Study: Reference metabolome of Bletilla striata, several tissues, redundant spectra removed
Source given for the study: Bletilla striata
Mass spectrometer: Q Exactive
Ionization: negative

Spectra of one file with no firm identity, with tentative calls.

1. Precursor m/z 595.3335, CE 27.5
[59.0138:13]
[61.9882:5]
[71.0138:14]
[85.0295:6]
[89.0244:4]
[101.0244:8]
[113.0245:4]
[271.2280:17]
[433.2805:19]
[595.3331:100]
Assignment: Ion formula C28H51O13-; adduct and structure open.
Peaks:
595.3331 C28H51O13- (precursor)
271.2280 C16H31O3-
113.0245 C5H5O3-
101.0244 C4H5O3-
89.0244 C3H5O3-
85.0295 C4H5O2-
71.0138 C3H3O2-
59.0138 C2H3O2-

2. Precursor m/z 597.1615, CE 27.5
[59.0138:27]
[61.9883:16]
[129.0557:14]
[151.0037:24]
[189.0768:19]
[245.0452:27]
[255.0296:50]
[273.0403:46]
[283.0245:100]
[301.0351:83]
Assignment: Best ion formula, uncertain: C30H29O13-.

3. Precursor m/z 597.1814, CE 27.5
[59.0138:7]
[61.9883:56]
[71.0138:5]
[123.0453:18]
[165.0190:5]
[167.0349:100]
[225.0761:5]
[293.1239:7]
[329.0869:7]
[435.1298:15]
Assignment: Neutral losses: C6H10O5 to 435.1298. Low-mass fragments fit 123.0453 C7H7O2-, 71.0138 C3H3O2-, 59.0138 C2H3O2-. Formula: undetermined. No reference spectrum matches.

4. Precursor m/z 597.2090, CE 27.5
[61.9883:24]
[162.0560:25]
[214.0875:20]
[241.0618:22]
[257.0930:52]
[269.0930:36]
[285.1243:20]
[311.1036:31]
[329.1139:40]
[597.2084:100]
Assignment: Formula: undetermined. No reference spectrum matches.

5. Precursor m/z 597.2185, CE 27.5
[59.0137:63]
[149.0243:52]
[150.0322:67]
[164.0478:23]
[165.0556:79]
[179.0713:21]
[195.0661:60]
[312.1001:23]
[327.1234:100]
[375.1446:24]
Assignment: Ion formula C28H37O14-; adduct and structure open. Class: Lignan glycosides.
Peaks:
195.0661 C10H11O4-
179.0713 C10H11O3-
165.0556 C9H9O3-
164.0478 C9H8O3-•
150.0322 C8H6O3-•
149.0243 C8H5O3-
59.0137 C2H3O2-

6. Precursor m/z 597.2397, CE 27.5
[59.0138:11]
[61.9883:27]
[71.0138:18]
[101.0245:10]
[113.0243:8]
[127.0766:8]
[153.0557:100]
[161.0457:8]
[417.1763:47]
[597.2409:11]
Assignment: Best ion formula, uncertain: C25H41O16-.
Peaks:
597.2409 C25H41O16- (precursor)
161.0457 C6H9O5-
153.0557 C8H9O3-
127.0766 C7H11O2-
113.0243 C5H5O3-
101.0245 C4H5O3-
71.0138 C3H3O2-
59.0138 C2H3O2-

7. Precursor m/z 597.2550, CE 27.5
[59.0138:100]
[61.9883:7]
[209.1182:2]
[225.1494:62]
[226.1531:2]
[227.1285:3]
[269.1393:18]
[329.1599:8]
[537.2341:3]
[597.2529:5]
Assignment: Best ion formula, uncertain: C29H41O13-.
Peaks:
597.2529 C29H41O13- (precursor)
225.1494 C13H21O3-
59.0138 C2H3O2-

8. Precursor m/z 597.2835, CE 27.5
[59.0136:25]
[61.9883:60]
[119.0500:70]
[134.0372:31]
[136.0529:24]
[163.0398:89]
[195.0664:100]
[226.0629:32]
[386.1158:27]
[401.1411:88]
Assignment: Low-mass fragments fit 59.0136 C2H3O2-. Formula: undetermined. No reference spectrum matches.

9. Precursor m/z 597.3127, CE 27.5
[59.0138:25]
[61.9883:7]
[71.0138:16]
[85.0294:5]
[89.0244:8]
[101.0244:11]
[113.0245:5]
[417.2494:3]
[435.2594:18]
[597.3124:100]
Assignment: Best ion formula, uncertain: C27H49O14-.
Peaks:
597.3124 C27H49O14- (precursor)
417.2494 C21H37O8-
113.0245 C5H5O3-
101.0244 C4H5O3-
89.0244 C3H5O3-
85.0294 C4H5O2-
71.0138 C3H3O2-
59.0138 C2H3O2-

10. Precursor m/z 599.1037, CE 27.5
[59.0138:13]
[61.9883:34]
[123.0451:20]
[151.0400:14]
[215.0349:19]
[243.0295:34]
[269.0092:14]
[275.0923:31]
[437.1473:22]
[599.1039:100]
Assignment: Best ion formula, uncertain: C28H23O15-.

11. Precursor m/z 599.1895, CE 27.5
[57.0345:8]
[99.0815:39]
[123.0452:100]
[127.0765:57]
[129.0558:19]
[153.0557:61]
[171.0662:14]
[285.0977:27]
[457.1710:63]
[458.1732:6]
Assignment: Low-mass fragments fit 129.0558 C6H9O3-, 127.0765 C7H11O2-, 123.0452 C7H7O2-, 99.0815 C6H11O-, 57.0345 C3H5O-. Formula: undetermined. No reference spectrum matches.

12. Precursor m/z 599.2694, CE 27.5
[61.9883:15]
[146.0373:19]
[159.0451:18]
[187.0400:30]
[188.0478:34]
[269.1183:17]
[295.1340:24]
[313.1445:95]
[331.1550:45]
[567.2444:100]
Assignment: Neutral losses: CH4O to 567.2444. Formula: undetermined. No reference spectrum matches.

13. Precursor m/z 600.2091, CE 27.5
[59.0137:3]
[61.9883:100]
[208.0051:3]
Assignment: Best ion formula, uncertain: C30H34NO12-.

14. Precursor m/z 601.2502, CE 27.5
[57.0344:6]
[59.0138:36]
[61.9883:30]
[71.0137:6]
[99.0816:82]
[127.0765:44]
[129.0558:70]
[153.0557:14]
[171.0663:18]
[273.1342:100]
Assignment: Best ion formula, uncertain: C28H41O14-.
Peaks:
171.0663 C8H11O4-
153.0557 C8H9O3-
129.0558 C6H9O3-
127.0765 C7H11O2-
99.0816 C6H11O-
71.0137 C3H3O2-
59.0138 C2H3O2-
57.0344 C3H5O-

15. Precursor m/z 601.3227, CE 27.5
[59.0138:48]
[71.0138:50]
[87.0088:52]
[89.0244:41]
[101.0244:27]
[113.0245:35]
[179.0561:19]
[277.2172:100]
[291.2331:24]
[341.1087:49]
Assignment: C30H49O12-; most likely C30H50O12 as [M-H]-. No structure assigned.
Peaks:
291.2331 C19H31O2-
179.0561 C6H11O6-
113.0245 C5H5O3-
101.0244 C4H5O3-
89.0244 C3H5O3-
87.0088 C3H3O3-
71.0138 C3H3O2-
59.0138 C2H3O2-
Possible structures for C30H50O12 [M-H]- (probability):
CCC=CCC=CCC=CCCCCCCCC(=O)OCC1OC(OC2(CO)OC(CO)C(O)C2O)C(O)C(O)C1O, p=0.11
CCC=CCC=CCC=CCCCCCCCC(=O)OCC1OC(CO)(OC2OC(CO)C(O)C(O)C2O)C(O)C1O, p=0.04
none of these, p=0.85

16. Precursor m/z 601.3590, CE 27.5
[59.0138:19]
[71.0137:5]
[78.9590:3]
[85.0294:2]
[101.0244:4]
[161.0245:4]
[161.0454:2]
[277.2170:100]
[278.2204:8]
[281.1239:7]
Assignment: C31H53O11-; most likely C30H52O9 as [M+HCOO]-. No structure assigned.

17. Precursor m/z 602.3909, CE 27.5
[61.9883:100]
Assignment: Candidate ion formulas, none certain: C31H56NO10- (64% of fragment height). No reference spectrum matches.

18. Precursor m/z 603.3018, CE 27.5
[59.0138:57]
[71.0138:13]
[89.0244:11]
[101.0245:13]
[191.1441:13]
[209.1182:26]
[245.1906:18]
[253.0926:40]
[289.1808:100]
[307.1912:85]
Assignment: Ion formula C29H47O13-; adduct and structure open.

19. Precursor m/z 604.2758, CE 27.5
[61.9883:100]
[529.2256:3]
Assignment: Best ion formula, uncertain: C31H42NO11-.

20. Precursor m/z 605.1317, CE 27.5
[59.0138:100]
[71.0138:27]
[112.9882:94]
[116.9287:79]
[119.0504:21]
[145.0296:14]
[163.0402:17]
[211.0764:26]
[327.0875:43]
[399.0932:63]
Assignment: Low-mass fragments fit 71.0138 C3H3O2-, 59.0138 C2H3O2-. Formula: undetermined. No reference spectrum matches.

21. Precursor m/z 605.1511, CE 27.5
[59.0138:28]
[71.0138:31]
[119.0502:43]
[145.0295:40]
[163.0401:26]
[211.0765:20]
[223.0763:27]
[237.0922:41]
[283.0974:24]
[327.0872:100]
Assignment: C28H29O15-; most likely C28H30O15 as [M-H]-. No structure assigned.
Peaks:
237.0922 C16H13O2-
223.0763 C15H11O2-
211.0765 C14H11O2-
163.0401 C9H7O3-
145.0295 C9H5O2-
119.0502 C8H7O-
71.0138 C3H3O2-
59.0138 C2H3O2-

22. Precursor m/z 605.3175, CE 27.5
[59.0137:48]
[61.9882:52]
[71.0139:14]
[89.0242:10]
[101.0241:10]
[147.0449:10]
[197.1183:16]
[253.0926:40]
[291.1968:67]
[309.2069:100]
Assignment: Ion formula C29H49O13-; adduct and structure open.

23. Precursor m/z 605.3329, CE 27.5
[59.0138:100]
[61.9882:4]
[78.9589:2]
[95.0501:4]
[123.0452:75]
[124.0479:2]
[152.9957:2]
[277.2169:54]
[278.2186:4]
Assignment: Best ion formula, uncertain: C33H49O10-.
Peaks:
123.0452 C7H7O2-
95.0501 C6H7O-
59.0138 C2H3O2-

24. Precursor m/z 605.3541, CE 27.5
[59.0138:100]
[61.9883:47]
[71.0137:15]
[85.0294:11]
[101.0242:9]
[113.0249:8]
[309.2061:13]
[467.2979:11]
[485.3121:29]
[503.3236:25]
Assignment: Best ion formula, uncertain: C30H53O12-.
Peaks:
503.3236 C26H47O9-
485.3121 C26H45O8-
113.0249 C5H5O3-
101.0242 C4H5O3-
85.0294 C4H5O2-
71.0137 C3H3O2-
59.0138 C2H3O2-

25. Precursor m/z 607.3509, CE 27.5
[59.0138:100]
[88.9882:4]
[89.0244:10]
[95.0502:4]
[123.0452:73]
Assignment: Low-mass fragments fit 123.0452 C7H7O2-, 89.0244 C3H5O3-, 59.0138 C2H3O2-. Candidate ion formulas, none certain: C34H47N4O6- (96% of fragment height). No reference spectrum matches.

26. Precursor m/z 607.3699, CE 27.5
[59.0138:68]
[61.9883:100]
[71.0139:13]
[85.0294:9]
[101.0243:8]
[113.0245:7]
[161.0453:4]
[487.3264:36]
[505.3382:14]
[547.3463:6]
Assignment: Ion formula C30H55O12-; adduct and structure open.

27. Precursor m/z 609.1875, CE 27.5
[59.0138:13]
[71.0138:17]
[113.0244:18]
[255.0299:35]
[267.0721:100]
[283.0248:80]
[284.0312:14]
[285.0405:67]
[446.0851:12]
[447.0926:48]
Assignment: Low-mass fragments fit 113.0244 C5H5O3-, 71.0138 C3H3O2-, 59.0138 C2H3O2-. Possible markers: 113.0244 (hexuronic acid or hexose fragment). Candidate ion formulas, none certain: C26H33N4O11S- (100% of fragment height). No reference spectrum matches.

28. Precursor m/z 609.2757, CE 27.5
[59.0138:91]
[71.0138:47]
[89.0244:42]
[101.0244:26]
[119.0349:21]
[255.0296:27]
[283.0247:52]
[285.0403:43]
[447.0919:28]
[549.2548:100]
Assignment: C27H45O15-; most likely C25H42O13 as [M+CH3COO]-. No structure assigned.
Peaks:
119.0349 C4H7O4-
101.0244 C4H5O3-
89.0244 C3H5O3-
71.0138 C3H3O2-
59.0138 C2H3O2-

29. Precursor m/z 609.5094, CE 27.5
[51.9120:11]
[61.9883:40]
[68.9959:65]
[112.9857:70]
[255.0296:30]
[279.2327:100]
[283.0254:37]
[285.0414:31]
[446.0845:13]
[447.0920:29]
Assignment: Best ion formula, uncertain: C37H69O6-. Much of the strong signal is not assigned to this ion.

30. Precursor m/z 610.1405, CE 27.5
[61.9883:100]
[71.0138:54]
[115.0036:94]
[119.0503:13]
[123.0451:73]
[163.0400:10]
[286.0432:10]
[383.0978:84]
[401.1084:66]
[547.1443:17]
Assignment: Low-mass fragments fit 123.0451 C7H7O2-, 119.0503 C8H7O-, 115.0036 C4H3O4-, 71.0138 C3H3O2-. Formula: undetermined. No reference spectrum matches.
